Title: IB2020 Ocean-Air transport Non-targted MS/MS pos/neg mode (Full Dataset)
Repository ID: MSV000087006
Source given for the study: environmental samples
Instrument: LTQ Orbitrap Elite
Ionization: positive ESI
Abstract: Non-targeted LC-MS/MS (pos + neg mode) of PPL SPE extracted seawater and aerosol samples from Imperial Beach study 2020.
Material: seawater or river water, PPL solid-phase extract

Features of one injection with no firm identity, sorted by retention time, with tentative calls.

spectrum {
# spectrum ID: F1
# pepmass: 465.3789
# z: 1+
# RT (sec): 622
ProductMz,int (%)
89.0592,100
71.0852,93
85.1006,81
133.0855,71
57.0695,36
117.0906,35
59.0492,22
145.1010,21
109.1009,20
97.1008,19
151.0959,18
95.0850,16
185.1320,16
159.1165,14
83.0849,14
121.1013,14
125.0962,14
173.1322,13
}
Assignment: C25H53O7+; most likely C25H52O7 as [M+H]+. No structure assigned. Estimated probability 0.74.
Peak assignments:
  185.1320 = C14H17+
  173.1322 = C13H17+
  159.1165 = C12H15+
  151.0959 = C6H15O4+
  145.1010 = C11H13+
  125.0962 = C8H13O+
  121.1013 = C9H13+
  117.0906 = C6H13O2+
  109.1009 = C8H13+
  97.1008 = C7H13+
  95.0850 = C7H11+
  85.1006 = C6H13+
  83.0849 = C6H11+
  71.0852 = C5H11+
  59.0492 = C3H7O+
  57.0695 = C4H9+
Structure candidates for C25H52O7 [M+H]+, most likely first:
  CCCCCCCCCCCCCOCCOCCOCCOCCOCCOCCO, p=38%
  CCCCCCCCCCCCCCOCC(O)COCCOCCOCCOCCO, p=6%
  something else, p=56%

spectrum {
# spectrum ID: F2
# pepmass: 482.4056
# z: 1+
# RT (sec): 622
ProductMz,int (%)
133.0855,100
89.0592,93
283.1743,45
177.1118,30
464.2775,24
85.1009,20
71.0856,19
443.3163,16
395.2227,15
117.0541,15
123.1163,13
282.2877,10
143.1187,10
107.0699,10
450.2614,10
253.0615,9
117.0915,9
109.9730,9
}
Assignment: C25H56NO7+; most likely C25H52O7 as [M+NH4]+. No structure assigned. Likely class: Organooxygen compounds. A better scan would help confirm this. Estimated probability 0.84.
Peak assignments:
  283.1743 = C12H27O7+
  123.1163 = C9H15+
  117.0915 = C6H13O2+
  117.0541 = C5H9O3+
  107.0699 = C4H11O3+
  85.1009 = C6H13+
  71.0856 = C5H11+
Structure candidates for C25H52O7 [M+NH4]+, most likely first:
  CCCCCCCCCCCCCOCCOCCOCCOCCOCCOCCO, p=22%
  CCCCCCCCCCCC(C)OCCOCCOCCOCCOCCOCCO (in silico), p=6%
  something else, p=72%

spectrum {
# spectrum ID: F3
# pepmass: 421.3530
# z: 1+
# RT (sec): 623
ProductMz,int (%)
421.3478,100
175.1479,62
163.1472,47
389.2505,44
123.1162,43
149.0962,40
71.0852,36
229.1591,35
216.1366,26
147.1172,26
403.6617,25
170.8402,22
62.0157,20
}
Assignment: C23H49O6+; most likely C23H48O6 as [M+H]+. No structure assigned. Likely class: Organooxygen compounds. A better scan would help confirm this. Estimated probability 0.91.
Peak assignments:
  421.3478 = C23H49O6+ (precursor)
  175.1479 = C13H19+
  163.1472 = C12H19+
  149.0962 = C10H13O+
  147.1172 = C11H15+
  123.1162 = C9H15+
  71.0852 = C5H11+
Structure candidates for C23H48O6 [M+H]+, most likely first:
  2-[2-[2-[2-(2-tridecoxyethoxy)ethoxy]ethoxy]ethoxy]ethanol, CCCCCCCCCCCCCOCCOCCOCCOCCOCCO, p=27%
  CC(C)CCCCCCCCCCOCCOCCOCCOCCOCCO, p=4%
  something else, p=69%

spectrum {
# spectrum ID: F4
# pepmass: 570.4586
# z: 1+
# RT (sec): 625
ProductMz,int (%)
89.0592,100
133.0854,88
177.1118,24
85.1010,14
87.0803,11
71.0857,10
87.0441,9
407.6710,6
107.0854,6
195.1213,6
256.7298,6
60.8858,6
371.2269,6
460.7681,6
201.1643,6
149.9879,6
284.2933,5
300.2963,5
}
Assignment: C29H64NO9+; most likely C29H60O9 as [M+NH4]+. No structure assigned. Likely class: Organooxygen compounds. Estimated probability 0.89.
Peak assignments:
  371.2269 = C16H35O9+
  284.2933 = C18H38NO+
  195.1213 = C8H19O5+
  177.1118 = C8H17O4+
  133.0854 = C6H13O3+
  107.0854 = C8H11+
  89.0592 = C4H9O2+
  87.0803 = C5H11O+
  87.0441 = C4H7O2+
  85.1010 = C6H13+
  71.0857 = C5H11+
Structure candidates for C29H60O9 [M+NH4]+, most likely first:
  CCCCCCCCCCCCCOCCOCCOCCOCCOCCOCCOCCOCCO, p=12%
  CCCCCCCCCCCC(C)OCCOCCOCCOCCOCCOCCOCCOCCO, p=10%
  CCCCCCCCCCOCCOCCOCCOCCOCCOCCOCCOCCOC(C)C, p=5%
  CC(C)CCCCCCCCCCOCCOCCOCCOCCOCCOCCOCCOCCO, p=3%
  something else, p=70%

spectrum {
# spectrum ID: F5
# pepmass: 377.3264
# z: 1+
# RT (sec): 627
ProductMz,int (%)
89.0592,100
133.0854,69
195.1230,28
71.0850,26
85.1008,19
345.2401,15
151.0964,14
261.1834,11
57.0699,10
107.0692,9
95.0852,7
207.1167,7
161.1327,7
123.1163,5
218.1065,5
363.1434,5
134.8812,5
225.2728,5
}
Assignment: Tentatively 2-[2-[2-(2-tridecoxyethoxy)ethoxy]ethoxy]ethanol, CCCCCCCCCCCCCOCCOCCOCCOCCO or a related isomer (C21H44O5, [M+H]+). Likely class: Organooxygen compounds. Estimated probability 0.55.
Peak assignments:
  161.1327 = C12H17+
  151.0964 = C6H15O4+
  123.1163 = C9H15+
  107.0692 = C4H11O3+
  95.0852 = C7H11+
  85.1008 = C6H13+
  71.0850 = C5H11+
  57.0699 = C4H9+
Structure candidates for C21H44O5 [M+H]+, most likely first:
  2-[2-[2-(2-tridecoxyethoxy)ethoxy]ethoxy]ethanol, CCCCCCCCCCCCCOCCOCCOCCOCCO, p=55%
  something else, p=45%

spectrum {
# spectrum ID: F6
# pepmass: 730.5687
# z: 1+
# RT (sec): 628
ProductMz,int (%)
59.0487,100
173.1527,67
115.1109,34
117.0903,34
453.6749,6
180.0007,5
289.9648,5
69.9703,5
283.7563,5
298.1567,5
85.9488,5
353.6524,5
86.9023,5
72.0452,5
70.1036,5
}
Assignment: C37H80NO12+; most likely C37H76O12 as [M+NH4]+. No structure assigned. Likely class: Organooxygen compounds. Estimated probability 0.86.
Peak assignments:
  173.1527 = C10H21O2+
  117.0903 = C6H13O2+
  115.1109 = C7H15O+
  59.0487 = C3H7O+
Structure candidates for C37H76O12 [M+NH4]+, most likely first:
  CCCCOCC(C)OCC(C)OCC(C)OCC(C)OCC(C)OCC(C)OCC(C)OCC(C)OCC(C)OCC(C)OCC(C)O, p=35%
  CCCCOC(C)COC(C)COC(C)COC(C)COC(C)COC(C)COC(C)COC(C)COC(C)COC(C)COC(C)CO, p=20%
  CCCCOCCCOCCCOCCCOCCCOCCCOCCCOCCCOCCCOCCCOCCCOCCCO, p=3%
  something else, p=42%

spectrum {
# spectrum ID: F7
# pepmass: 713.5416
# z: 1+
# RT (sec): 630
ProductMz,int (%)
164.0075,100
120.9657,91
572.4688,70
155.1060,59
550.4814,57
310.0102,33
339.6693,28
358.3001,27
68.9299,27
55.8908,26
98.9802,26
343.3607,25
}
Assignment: Best ion formula, uncertain: C37H77O12+. A better scan would help confirm this.

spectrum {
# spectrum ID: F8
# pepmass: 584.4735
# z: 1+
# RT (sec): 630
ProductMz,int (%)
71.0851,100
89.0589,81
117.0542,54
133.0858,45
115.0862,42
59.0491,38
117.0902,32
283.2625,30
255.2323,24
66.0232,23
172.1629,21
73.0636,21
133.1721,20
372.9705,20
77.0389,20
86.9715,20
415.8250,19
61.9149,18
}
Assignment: C30H66NO9+; most likely C30H62O9 as [M+NH4]+. No structure assigned. Estimated probability 0.75.
Peak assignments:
  283.2625 = C18H35O2+
  133.0858 = C6H13O3+
  117.0902 = C6H13O2+
  117.0542 = C5H9O3+
  89.0589 = C4H9O2+
  77.0389 = C6H5+
  73.0636 = C4H9O+
  71.0851 = C5H11+
  59.0491 = C3H7O+
Structure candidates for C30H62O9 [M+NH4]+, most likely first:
  CCCCCCCCCCCCCCOCCOCCOCCOCCOCCOCCOCCOCCO, p=38%
  CCCCCCCCOCCOCCOCCOCCOCCOCCOCCOOCCCCCCCC, p=7%
  CCCCCCCOCCOCCOCCOCCOCCOCCOCCOCCOCCCCCCC, p=6%
  CCCCCCCCOCCOCCOCCOCCOCCOCCOCCOCCOCCCCCC, p=4%
  CCCCCCCCCCCCOCCOCCOCCOCCOCCOCCOCCOCCOCC, p=3%
  something else, p=42%

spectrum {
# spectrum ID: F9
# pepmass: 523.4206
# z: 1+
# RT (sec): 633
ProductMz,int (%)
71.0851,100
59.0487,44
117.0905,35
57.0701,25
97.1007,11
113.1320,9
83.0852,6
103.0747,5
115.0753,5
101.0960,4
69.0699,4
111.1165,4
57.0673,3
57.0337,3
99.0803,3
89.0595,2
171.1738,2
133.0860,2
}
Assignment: Best ion formula, uncertain: C28H59O8+. Estimated probability 0.62.
Peak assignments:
  117.0905 = C6H13O2+
  115.0753 = C6H11O2+
  113.1320 = C8H17+
  103.0747 = C5H11O2+
  101.0960 = C6H13O+
  97.1007 = C7H13+
  83.0852 = C6H11+
  71.0851 = C5H11+
  59.0487 = C3H7O+
  57.0701 = C4H9+

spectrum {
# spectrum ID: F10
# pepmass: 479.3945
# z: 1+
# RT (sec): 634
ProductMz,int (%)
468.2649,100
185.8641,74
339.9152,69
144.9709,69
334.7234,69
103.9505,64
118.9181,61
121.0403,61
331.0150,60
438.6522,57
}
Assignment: Ion formula C26H55O7+; adduct and structure open. A better scan would help confirm this.

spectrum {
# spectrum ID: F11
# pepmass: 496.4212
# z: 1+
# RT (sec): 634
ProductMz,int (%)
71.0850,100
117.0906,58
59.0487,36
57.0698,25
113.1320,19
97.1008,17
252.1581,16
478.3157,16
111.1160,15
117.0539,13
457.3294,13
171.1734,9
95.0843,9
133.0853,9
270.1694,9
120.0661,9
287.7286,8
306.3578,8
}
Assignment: C26H58NO7+; most likely C26H54O7 as [M+NH4]+. No structure assigned. Likely class: Organooxygen compounds. Estimated probability 0.89.
Peak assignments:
  171.1734 = C11H23O+
  117.0906 = C6H13O2+
  117.0539 = C5H9O3+
  113.1320 = C8H17+
  111.1160 = C8H15+
  97.1008 = C7H13+
  95.0843 = C7H11+
  71.0850 = C5H11+
  59.0487 = C3H7O+
  57.0698 = C4H9+
Structure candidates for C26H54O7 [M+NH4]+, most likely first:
  CCCCCCCCOCC(C)OCC(C)OCC(C)OCC(C)OCC(C)OCC(C)O (in silico), p=14%
  CCCCC(CC)COCC(C)OCC(C)OCC(C)OCC(C)OCC(C)OCC(C)O (in silico), p=6%
  CCCCCCCCOC(C)COC(C)COC(C)COC(C)COC(C)COC(C)CO, p=4%
  something else, p=76%

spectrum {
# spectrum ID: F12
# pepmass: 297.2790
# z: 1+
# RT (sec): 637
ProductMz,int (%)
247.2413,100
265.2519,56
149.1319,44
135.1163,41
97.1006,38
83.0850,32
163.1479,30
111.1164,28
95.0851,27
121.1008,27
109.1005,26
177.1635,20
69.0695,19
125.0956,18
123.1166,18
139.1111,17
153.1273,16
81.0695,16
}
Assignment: C19H37O2+; most likely C19H36O2 as [M+H]+. No structure assigned. Likely class: Fatty Acyls. Estimated probability 0.83.
Peak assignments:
  265.2519 = C18H33O+ (loss of CH4O)
  247.2413 = C18H31+ (loss of CH6O2)
  163.1479 = C12H19+
  153.1273 = C10H17O+
  149.1319 = C11H17+
  139.1111 = C9H15O+
  135.1163 = C10H15+
  125.0956 = C8H13O+
  123.1166 = C9H15+
  121.1008 = C9H13+
  111.1164 = C8H15+
  109.1005 = C8H13+
  97.1006 = C7H13+
  95.0851 = C7H11+
  83.0850 = C6H11+
  81.0695 = C6H9+
  69.0695 = C5H9+

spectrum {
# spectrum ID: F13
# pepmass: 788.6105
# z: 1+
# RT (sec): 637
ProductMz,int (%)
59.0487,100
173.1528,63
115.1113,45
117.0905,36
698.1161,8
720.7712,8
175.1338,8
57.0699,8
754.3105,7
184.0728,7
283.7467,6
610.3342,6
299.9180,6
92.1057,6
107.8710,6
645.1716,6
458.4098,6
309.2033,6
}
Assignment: C40H86NO13+; most likely C40H82O13 as [M+NH4]+. No structure assigned. Likely class: Organooxygen compounds. Estimated probability 0.84.
Peak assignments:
  173.1528 = C10H21O2+
  117.0905 = C6H13O2+
  115.1113 = C7H15O+
  59.0487 = C3H7O+
  57.0699 = C4H9+
Structure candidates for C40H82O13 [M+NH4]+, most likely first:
  CCCCOCC(C)OCC(C)OCC(C)OCC(C)OCC(C)OCC(C)OCC(C)OCC(C)OCC(C)OCC(C)OCC(C)OCC(C)O, p=40%
  CCCCOC(C)COC(C)COC(C)COC(C)COC(C)COC(C)COC(C)COC(C)COC(C)COC(C)COC(C)COC(C)CO, p=26%
  something else, p=34%

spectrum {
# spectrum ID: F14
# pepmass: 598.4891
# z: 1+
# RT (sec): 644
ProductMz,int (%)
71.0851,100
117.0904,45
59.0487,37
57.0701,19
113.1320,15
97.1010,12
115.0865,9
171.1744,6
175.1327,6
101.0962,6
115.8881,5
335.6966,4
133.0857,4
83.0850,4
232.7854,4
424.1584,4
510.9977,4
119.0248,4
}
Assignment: C31H68NO9+; most likely C31H64O9 as [M+NH4]+. No structure assigned. Likely class: Organooxygen compounds. Estimated probability 0.88.
Peak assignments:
  175.1327 = C9H19O3+
  171.1744 = C11H23O+
  117.0904 = C6H13O2+
  113.1320 = C8H17+
  101.0962 = C6H13O+
  97.1010 = C7H13+
  83.0850 = C6H11+
  71.0851 = C5H11+
  59.0487 = C3H7O+
  57.0701 = C4H9+

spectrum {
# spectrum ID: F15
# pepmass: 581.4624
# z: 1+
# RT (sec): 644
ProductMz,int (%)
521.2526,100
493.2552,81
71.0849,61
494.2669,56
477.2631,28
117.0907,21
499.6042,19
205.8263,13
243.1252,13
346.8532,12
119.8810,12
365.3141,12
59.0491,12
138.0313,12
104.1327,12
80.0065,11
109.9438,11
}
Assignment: Best ion formula, uncertain: C31H65O9+. This ion alone may not settle the call.

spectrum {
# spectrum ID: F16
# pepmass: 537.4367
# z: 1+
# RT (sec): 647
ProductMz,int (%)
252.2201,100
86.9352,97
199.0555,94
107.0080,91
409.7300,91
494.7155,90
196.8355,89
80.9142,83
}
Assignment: Best ion formula, uncertain: C29H61O8+. A better scan would help confirm this.

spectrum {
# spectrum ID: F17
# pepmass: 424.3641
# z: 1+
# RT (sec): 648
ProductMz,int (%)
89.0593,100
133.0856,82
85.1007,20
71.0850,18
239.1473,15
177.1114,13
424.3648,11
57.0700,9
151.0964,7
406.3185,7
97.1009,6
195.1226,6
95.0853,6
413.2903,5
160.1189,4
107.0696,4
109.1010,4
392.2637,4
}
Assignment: Tentatively Laureth-5, CCCCCCCCCCCCOCCOCCOCCOCCOCCO or a related isomer (C22H46O6, [M+NH4]+). Likely class: Organooxygen compounds. Estimated probability 0.66.
Peak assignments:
  424.3648 = C22H50NO6+ (precursor)
  239.1473 = C10H23O6+
  195.1226 = C8H19O5+
  151.0964 = C6H15O4+
  97.1009 = C7H13+
  95.0853 = C7H11+
  85.1007 = C6H13+
  71.0850 = C5H11+
  57.0700 = C4H9+
Structure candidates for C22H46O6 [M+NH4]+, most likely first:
  Laureth-5, CCCCCCCCCCCCOCCOCCOCCOCCOCCO, p=66%
  CCCCCC(C)CCCCCOCCOCCOCCOCCOCCO, p=7%
  CCCCCCCCC(C)CCOCCOCCOCCOCCOCCO, p=6%
  CCCCCCC(C)CCCCOCCOCCOCCOCCOCCO, p=3%
  something else, p=18%

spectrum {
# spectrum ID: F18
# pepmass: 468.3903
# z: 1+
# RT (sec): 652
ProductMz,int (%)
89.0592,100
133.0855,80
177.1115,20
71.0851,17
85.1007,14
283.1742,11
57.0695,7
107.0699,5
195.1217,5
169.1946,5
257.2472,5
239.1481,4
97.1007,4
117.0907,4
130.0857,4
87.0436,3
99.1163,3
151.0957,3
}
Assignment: Tentatively Hexaethylene glycol monododecyl ether, CCCCCCCCCCCCOCCOCCOCCOCCOCCOCCO or a related isomer (C24H50O7, [M+NH4]+). Likely class: Organooxygen compounds. Estimated probability 0.56.
Peak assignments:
  283.1742 = C12H27O7+
  257.2472 = C16H33O2+
  239.1481 = C10H23O6+
  195.1217 = C8H19O5+
  169.1946 = C12H25+
  117.0907 = C6H13O2+
  107.0699 = C4H11O3+
  97.1007 = C7H13+
  85.1007 = C6H13+
  71.0851 = C5H11+
  57.0695 = C4H9+
Structure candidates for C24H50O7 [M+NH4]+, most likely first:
  Hexaethylene glycol monododecyl ether, CCCCCCCCCCCCOCCOCCOCCOCCOCCOCCO, p=56%
  something else, p=44%

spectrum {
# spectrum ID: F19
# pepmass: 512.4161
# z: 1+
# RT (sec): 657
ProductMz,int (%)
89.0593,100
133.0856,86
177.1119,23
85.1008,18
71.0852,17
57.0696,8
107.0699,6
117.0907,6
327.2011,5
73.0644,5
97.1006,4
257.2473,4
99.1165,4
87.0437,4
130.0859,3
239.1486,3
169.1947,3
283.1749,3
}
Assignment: Tentatively Dodecylheptaglycol, CCCCCCCCCCCCOCCOCCOCCOCCOCCOCCOCCO or a related isomer (C26H54O8, [M+NH4]+). Likely class: Organooxygen compounds. Estimated probability 0.69.
Peak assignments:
  327.2011 = C14H31O8+
  177.1119 = C8H17O4+
  133.0856 = C6H13O3+
  117.0907 = C6H13O2+
  107.0699 = C4H11O3+
  97.1006 = C7H13+
  89.0593 = C4H9O2+
  85.1008 = C6H13+
  73.0644 = C4H9O+
  71.0852 = C5H11+
  57.0696 = C4H9+
Structure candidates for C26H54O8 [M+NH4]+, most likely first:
  Dodecylheptaglycol, CCCCCCCCCCCCOCCOCCOCCOCCOCCOCCOCCO, p=69%
  something else, p=31%

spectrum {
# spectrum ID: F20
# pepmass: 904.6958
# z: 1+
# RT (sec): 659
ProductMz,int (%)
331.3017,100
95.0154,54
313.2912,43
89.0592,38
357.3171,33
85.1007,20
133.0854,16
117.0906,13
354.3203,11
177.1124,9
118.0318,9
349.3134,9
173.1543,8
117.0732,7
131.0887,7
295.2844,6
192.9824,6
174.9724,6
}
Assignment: Small ions: 133.0854 C6H13O3+, 117.0906 C6H13O2+, 89.0592 C4H9O2+, 85.1007 C6H13+.

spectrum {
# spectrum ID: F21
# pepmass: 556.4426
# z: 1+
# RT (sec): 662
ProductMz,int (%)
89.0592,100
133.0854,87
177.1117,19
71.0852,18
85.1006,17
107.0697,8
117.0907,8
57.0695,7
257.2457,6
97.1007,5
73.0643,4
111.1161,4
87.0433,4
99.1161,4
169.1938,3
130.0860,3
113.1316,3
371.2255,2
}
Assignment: Tentatively Octaethylene glycol monododecyl ether, CCCCCCCCCCCCOCCOCCOCCOCCOCCOCCOCCOCCO or a related isomer (C28H58O9, [M+NH4]+). Likely class: Organooxygen compounds. Estimated probability 0.56.
Peak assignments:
  257.2457 = C16H33O2+
  177.1117 = C8H17O4+
  133.0854 = C6H13O3+
  117.0907 = C6H13O2+
  111.1161 = C8H15+
  107.0697 = C4H11O3+
  97.1007 = C7H13+
  89.0592 = C4H9O2+
  87.0433 = C4H7O2+
  85.1006 = C6H13+
  73.0643 = C4H9O+
  71.0852 = C5H11+
  57.0695 = C4H9+
Structure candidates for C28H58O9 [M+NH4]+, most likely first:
  Octaethylene glycol monododecyl ether, CCCCCCCCCCCCOCCOCCOCCOCCOCCOCCOCCOCCO, p=56%
  something else, p=44%

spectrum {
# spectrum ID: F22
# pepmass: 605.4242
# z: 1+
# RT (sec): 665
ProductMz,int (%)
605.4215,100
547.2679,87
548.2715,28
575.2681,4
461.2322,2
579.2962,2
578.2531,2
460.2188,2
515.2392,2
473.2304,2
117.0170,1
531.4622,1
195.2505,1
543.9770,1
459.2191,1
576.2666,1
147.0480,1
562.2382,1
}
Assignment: Ion formula C30H62NaO10+; adduct and structure open. This ion alone may not settle the call. Much of the strong signal is not assigned to this ion.

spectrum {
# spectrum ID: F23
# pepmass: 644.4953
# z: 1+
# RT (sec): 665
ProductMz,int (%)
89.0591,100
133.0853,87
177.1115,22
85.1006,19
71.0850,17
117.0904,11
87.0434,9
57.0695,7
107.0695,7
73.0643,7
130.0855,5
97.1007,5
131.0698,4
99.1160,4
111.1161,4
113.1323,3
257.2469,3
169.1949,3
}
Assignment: Tentatively CCCCCCCCCCCCOCCOCCOCCOCCOCCOCCOCCOCCOCCOCCO or a related isomer (C32H66O11, [M+NH4]+). Likely class: Organooxygen compounds. Estimated probability 0.52.
Peak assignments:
  177.1115 = C8H17O4+
  133.0853 = C6H13O3+
  117.0904 = C6H13O2+
  107.0695 = C4H11O3+
  97.1007 = C7H13+
  89.0591 = C4H9O2+
  87.0434 = C4H7O2+
  85.1006 = C6H13+
  73.0643 = C4H9O+
  71.0850 = C5H11+
  57.0695 = C4H9+
Structure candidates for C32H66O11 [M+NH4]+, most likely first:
  CCCCCCCCCCCCOCCOCCOCCOCCOCCOCCOCCOCCOCCOCCO, p=52%
  something else, p=48%

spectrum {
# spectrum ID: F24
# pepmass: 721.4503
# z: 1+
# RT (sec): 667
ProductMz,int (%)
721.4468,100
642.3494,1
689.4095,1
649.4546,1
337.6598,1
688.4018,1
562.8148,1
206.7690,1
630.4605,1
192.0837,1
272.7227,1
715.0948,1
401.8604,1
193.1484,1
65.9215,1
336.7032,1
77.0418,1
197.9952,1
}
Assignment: Ion formula C38H66NaO11+; adduct and structure open. A better scan would help confirm this.

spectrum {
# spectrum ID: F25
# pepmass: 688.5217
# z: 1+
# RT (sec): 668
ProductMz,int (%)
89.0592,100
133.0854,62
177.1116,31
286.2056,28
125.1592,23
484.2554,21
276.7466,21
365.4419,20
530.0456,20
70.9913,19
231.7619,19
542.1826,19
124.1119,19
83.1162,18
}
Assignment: C34H74NO12+; most likely C34H70O12 as [M+NH4]+. No structure assigned. Likely class: Organooxygen compounds. Estimated probability 0.86.
Peak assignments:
  177.1116 = C8H17O4+
  133.0854 = C6H13O3+
  89.0592 = C4H9O2+
Structure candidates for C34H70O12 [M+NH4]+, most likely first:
  CCCCCCCCCCCCOCCOCCOCCOCCOCCOCCOCCOCCOCCOCCOCCO, p=44%
  CCCCCCCOCCOCCOCCOCCOCCOCCOCCOCCOCCOCCOCCOCCCCC, p=10%
  CCCCCCOCCOCCOCCOCCOCCOCCOCCOCCOCCOCCOCCOCCCCCC, p=8%
  CCCCCCCCOCCOCCOCCOCCOCCOCCOCCOCCOCCOCCOCCOCCCC, p=6%
  CCCCCCCCCOCCOCCOCCOCCOCCOCCOCCOCCOCCOCCOCCOCCC, p=5%
  something else, p=27%
